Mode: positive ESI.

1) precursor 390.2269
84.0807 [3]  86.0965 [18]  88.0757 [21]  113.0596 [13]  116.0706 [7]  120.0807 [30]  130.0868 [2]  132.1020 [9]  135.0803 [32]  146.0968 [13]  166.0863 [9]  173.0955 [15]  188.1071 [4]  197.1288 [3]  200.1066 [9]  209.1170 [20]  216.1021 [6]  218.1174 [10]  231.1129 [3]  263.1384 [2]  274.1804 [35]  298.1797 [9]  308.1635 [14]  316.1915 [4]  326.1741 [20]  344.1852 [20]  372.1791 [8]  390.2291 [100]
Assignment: Mass differences fit C2H6O to 344.1852. Fragment formulas: 274.1804 C17H24NO2+, 135.0803 C9H11O+. Best ion formula, uncertain: C22H32NO5+. Confidence 0.89. tR 2.7 min.

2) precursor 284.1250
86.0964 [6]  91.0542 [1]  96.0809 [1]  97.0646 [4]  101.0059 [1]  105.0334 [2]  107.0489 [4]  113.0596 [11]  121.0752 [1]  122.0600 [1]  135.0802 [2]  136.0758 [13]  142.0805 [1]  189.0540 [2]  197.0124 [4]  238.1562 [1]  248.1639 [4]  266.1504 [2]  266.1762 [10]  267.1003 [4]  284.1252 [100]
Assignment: Likely formula C15H19NO3 ([M+Na]+, ion C15H19NNaO3+). This ion alone may not settle the call. Confidence 0.85. tR 2.9 min.

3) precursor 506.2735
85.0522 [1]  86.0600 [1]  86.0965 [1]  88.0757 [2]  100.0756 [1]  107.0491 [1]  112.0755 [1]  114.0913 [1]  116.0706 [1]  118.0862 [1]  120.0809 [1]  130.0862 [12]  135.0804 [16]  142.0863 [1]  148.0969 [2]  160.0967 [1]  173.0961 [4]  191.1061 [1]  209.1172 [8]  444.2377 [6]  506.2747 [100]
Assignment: Peaks explained: 444.2377 C25H34NO6+, 209.1172 C12H17O3+, 173.0961 C12H13O+, 135.0804 C9H11O+, 130.0862 C6H12NO2+, 88.0757 C4H10NO+. Best ion formula, uncertain: C27H40NO8+. Confidence 0.66. tR 2.8 min.
Structure candidates for C27H36O8 [M+NH4]+, most likely first: CC(C)(c1ccc(OCC(O)COCC2CO2)cc1)c1ccc(OCC(O)COCC2CO2)cc1, p=0.30 | something else, p=0.70

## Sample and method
Source: Homo sapiens
MS platform: Q Exactive
Study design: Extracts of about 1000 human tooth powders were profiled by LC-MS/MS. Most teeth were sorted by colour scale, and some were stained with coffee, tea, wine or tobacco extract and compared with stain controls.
Clinical group: no disease reported
Method: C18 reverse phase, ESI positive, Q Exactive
Material: tooth powder
Extract: methanol-water (1:1)
Title: phase2 1000 teeth
Tags: Teeth, Stains
